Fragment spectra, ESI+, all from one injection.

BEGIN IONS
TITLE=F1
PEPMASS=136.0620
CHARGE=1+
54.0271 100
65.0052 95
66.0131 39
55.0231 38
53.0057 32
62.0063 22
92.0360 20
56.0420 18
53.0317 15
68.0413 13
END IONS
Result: Best ion formula, uncertain: C5H6N5+. This scan alone may not settle the call. Some main peaks are unassigned, so the spectrum may be mixed. Observed at 21 s.

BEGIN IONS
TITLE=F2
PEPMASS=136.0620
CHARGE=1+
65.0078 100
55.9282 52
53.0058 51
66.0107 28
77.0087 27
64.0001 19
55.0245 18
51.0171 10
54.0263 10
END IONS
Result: Best ion formula, uncertain: C5H6N5+. This scan alone may not settle the call. Some main peaks are unassigned, so the spectrum may be mixed. Observed at 23 s.

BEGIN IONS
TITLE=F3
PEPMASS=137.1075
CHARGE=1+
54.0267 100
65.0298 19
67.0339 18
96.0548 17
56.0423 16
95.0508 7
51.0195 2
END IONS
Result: The ion is C8H13N2+. This scan alone may not settle the call. Some main peaks are unassigned, so the spectrum may be mixed. Observed at 31 s.

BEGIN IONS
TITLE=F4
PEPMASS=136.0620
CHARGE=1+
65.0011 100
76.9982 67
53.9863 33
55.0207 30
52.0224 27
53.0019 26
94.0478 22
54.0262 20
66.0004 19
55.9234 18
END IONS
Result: Best ion formula, uncertain: C5H6N5+. This scan alone may not settle the call. Some main peaks are unassigned, so the spectrum may be mixed. Observed at 29 s.

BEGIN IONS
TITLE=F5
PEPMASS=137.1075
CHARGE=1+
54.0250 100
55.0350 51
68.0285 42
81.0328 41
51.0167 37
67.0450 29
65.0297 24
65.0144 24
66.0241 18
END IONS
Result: Best ion formula, uncertain: C8H13N2+. This scan alone may not settle the call. Some main peaks are unassigned, so the spectrum may be mixed. Observed at 32 s.

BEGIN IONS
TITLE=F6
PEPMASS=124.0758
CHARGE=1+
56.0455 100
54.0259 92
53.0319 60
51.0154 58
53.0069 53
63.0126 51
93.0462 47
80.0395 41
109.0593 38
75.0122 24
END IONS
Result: The ion is C7H10NO+. This scan alone may not settle the call. Some main peaks are unassigned, so the spectrum may be mixed. Observed at 30 s.

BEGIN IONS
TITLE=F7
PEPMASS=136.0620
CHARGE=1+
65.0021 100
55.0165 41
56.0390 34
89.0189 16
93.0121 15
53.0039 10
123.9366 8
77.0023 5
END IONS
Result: Best ion formula, uncertain: C5H6N5+. This scan alone may not settle the call. Some main peaks are unassigned, so the spectrum may be mixed. Observed at 29 s.

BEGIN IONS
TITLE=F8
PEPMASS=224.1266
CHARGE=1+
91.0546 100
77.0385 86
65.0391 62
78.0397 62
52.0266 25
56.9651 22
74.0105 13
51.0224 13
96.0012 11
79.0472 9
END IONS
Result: The ion is C12H18NO3+. This scan alone may not settle the call. Confidence 0.95. Observed at 14 s.
Fragment ions: 91.0546 = C7H7+ (loss of C5H11NO3) | 77.0385 = C6H5+ (loss of C6H13NO3) | 65.0391 = C5H5+ (loss of C7H13NO3) | 51.0224 = C4H3+ (loss of C8H15NO3)

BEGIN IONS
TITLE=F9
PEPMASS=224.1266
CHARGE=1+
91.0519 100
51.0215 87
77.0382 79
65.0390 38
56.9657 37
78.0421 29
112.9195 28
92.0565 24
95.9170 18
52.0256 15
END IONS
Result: The ion is C12H18NO3+. This scan alone may not settle the call. Some main peaks are unassigned, so the spectrum may be mixed. Observed at 17 s.

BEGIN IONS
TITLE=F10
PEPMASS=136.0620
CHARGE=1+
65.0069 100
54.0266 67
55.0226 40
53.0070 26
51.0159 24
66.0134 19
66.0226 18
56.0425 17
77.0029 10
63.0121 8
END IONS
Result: Best ion formula, uncertain: C5H6N5+. This scan alone may not settle the call. Some main peaks are unassigned, so the spectrum may be mixed. Observed at 30 s.

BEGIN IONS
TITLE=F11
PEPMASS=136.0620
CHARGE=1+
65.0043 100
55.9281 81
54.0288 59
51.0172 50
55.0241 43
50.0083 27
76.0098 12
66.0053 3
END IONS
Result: Best ion formula, uncertain: C5H6N5+. This scan alone may not settle the call. Some main peaks are unassigned, so the spectrum may be mixed. Observed at 30 s.

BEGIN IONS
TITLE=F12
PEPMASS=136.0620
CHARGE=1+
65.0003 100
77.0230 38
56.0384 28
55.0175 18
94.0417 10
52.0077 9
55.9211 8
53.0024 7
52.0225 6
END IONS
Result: Best ion formula, uncertain: C5H6N5+. Some main peaks are unassigned, so the spectrum may be mixed. Observed at 28 s.

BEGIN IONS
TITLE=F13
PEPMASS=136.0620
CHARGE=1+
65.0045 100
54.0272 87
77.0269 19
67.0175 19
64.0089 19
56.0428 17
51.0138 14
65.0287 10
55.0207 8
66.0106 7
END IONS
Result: Best ion formula, uncertain: C5H6N5+. This scan alone may not settle the call. Some main peaks are unassigned, so the spectrum may be mixed. Observed at 32 s.

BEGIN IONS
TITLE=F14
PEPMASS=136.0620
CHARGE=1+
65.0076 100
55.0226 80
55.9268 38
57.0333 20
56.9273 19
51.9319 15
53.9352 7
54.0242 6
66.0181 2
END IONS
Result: Best ion formula, uncertain: C5H6N5+. Some main peaks are unassigned, so the spectrum may be mixed. Observed at 24 s.

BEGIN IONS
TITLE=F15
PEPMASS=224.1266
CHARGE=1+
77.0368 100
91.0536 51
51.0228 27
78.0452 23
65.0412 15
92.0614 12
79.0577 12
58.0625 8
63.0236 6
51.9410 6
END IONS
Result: The ion is C12H18NO3+. This scan alone may not settle the call. Confidence 0.96. Observed at 17 s.
Fragment ions: 91.0536 = C7H7+ (loss of C5H11NO3) | 77.0368 = C6H5+ (loss of C6H13NO3) | 63.0236 = C5H3+ (loss of C7H15NO3) | 51.0228 = C4H3+ (loss of C8H15NO3)

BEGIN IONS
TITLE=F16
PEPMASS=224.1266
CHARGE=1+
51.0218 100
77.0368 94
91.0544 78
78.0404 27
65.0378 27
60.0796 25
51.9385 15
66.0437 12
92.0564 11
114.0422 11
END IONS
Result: The ion is C12H18NO3+. This scan alone may not settle the call. Confidence 0.96. Observed at 11 s.
Fragment ions: 91.0544 = C7H7+ (loss of C5H11NO3) | 77.0368 = C6H5+ (loss of C6H13NO3) | 65.0378 = C5H5+ (loss of C7H13NO3) | 60.0796 = C3H10N+ (loss of C9H8O3) | 51.0218 = C4H3+ (loss of C8H15NO3)

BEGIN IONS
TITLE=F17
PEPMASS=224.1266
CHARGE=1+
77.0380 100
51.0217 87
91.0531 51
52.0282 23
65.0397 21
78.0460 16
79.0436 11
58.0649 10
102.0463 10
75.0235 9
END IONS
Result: The ion is C12H18NO3+. This scan alone may not settle the call. Confidence 0.96. Observed at 10 s.
Fragment ions: 91.0531 = C7H7+ (loss of C5H11NO3) | 77.0380 = C6H5+ (loss of C6H13NO3) | 65.0397 = C5H5+ (loss of C7H13NO3) | 58.0649 = C3H8N+ (loss of C9H10O3) | 51.0217 = C4H3+ (loss of C8H15NO3)

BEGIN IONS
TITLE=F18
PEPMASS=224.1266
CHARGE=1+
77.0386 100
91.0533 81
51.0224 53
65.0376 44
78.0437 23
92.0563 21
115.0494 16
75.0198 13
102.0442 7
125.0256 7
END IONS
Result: The ion is C12H18NO3+. This scan alone may not settle the call. Confidence 0.97. Observed at 14 s.
Fragment ions: 91.0533 = C7H7+ (loss of C5H11NO3) | 77.0386 = C6H5+ (loss of C6H13NO3) | 65.0376 = C5H5+ (loss of C7H13NO3) | 51.0224 = C4H3+ (loss of C8H15NO3)

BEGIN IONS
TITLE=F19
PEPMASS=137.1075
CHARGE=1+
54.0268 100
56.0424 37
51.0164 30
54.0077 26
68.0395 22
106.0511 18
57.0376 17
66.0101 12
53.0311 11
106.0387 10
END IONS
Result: Best ion formula, uncertain: C8H13N2+. This scan alone may not settle the call. Some main peaks are unassigned, so the spectrum may be mixed. Observed at 33 s.

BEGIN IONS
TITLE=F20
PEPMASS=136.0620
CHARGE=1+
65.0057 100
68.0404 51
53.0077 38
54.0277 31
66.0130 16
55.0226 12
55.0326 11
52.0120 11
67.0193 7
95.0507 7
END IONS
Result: Best ion formula, uncertain: C5H6N5+. This scan alone may not settle the call. Some main peaks are unassigned, so the spectrum may be mixed. Observed at 31 s.

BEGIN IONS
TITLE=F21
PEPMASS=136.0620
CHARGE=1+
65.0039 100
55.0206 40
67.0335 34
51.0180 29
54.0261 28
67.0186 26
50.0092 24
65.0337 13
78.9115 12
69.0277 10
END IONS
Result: Best ion formula, uncertain: C5H6N5+. This scan alone may not settle the call. Some main peaks are unassigned, so the spectrum may be mixed. Observed at 22 s.

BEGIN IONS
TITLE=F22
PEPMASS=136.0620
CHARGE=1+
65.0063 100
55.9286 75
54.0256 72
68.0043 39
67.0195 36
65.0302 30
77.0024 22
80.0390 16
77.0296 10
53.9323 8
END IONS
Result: Best ion formula, uncertain: C5H6N5+. This scan alone may not settle the call. Some main peaks are unassigned, so the spectrum may be mixed. Observed at 23 s.

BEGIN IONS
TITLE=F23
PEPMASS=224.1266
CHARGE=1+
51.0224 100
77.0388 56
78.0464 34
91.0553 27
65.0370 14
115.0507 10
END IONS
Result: The ion is C12H18NO3+. This scan alone may not settle the call. Confidence 0.97. Observed at 5 s.
Fragment ions: 91.0553 = C7H7+ (loss of C5H11NO3) | 77.0388 = C6H5+ (loss of C6H13NO3) | 65.0370 = C5H5+ (loss of C7H13NO3) | 51.0224 = C4H3+ (loss of C8H15NO3)

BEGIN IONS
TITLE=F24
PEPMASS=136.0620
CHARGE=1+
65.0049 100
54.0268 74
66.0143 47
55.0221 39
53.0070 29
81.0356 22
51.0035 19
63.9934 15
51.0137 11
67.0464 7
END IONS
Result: Best ion formula, uncertain: C5H6N5+. This scan alone may not settle the call. Some main peaks are unassigned, so the spectrum may be mixed. Observed at 31 s.

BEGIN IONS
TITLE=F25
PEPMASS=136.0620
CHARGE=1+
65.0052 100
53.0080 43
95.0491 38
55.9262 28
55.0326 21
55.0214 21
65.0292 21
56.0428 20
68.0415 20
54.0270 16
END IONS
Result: Best ion formula, uncertain: C5H6N5+. This scan alone may not settle the call. Some main peaks are unassigned, so the spectrum may be mixed. Observed at 22 s.

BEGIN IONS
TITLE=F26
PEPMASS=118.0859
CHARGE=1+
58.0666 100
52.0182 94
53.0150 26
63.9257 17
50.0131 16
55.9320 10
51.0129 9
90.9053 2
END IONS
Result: The ion is C5H12NO2+. This scan alone may not settle the call. Some main peaks are unassigned, so the spectrum may be mixed. Observed at 26 s.

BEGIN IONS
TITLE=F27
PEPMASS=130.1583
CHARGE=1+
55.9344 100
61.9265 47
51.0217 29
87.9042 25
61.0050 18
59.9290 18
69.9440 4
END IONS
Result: Best ion formula, uncertain: C8H20N+. Some main peaks are unassigned, so the spectrum may be mixed. Observed at 3 s.

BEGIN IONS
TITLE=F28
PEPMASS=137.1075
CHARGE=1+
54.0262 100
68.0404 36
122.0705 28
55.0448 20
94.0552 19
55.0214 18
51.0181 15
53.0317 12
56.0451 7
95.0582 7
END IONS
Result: The ion is C8H13N2+. This scan alone may not settle the call. Some main peaks are unassigned, so the spectrum may be mixed. Observed at 32 s.

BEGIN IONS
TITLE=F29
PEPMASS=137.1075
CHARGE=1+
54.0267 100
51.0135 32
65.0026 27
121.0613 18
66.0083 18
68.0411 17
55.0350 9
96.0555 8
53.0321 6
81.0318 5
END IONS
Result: Best ion formula, uncertain: C8H13N2+. This scan alone may not settle the call. Some main peaks are unassigned, so the spectrum may be mixed. Observed at 21 s.

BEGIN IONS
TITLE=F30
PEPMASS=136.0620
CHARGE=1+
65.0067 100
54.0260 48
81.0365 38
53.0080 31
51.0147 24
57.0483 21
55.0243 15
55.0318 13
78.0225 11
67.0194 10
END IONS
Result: Best ion formula, uncertain: C5H6N5+. This scan alone may not settle the call. Some main peaks are unassigned, so the spectrum may be mixed. Observed at 31 s.

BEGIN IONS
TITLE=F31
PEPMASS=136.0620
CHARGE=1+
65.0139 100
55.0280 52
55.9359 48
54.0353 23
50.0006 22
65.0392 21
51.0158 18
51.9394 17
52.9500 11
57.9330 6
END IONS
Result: The ion is C5H6N5+. This scan alone may not settle the call. Observed at 25 s.

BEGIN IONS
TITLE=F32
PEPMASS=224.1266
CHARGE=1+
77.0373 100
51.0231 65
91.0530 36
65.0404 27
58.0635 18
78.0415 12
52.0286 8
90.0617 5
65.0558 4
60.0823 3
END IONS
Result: The ion is C12H18NO3+. This scan alone may not settle the call. Confidence 0.97. Observed at 18 s.
Fragment ions: 91.0530 = C7H7+ (loss of C5H11NO3) | 77.0373 = C6H5+ (loss of C6H13NO3) | 58.0635 = C3H8N+ (loss of C9H10O3) | 51.0231 = C4H3+ (loss of C8H15NO3)

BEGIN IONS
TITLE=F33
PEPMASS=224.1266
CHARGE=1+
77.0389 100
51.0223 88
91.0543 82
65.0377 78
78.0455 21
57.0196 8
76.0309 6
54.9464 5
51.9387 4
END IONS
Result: The ion is C12H18NO3+. This scan alone may not settle the call. Confidence 0.93. Observed at 7 s.
Fragment ions: 91.0543 = C7H7+ (loss of C5H11NO3) | 77.0389 = C6H5+ (loss of C6H13NO3) | 65.0377 = C5H5+ (loss of C7H13NO3) | 51.0223 = C4H3+ (loss of C8H15NO3)

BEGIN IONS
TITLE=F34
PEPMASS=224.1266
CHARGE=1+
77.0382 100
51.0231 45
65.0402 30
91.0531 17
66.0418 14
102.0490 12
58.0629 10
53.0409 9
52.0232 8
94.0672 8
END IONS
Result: The ion is C12H18NO3+. This scan alone may not settle the call. Confidence 0.98. Observed at 5 s.
Fragment ions: 91.0531 = C7H7+ (loss of C5H11NO3) | 77.0382 = C6H5+ (loss of C6H13NO3) | 51.0231 = C4H3+ (loss of C8H15NO3)

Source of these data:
Sample origin: Antarctic bacteria
MS platform: Agilent QTOF
Preparation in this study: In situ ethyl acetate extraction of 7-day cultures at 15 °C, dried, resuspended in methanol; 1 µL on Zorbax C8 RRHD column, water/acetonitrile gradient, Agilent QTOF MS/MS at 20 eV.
This injection: medium: YES
Project: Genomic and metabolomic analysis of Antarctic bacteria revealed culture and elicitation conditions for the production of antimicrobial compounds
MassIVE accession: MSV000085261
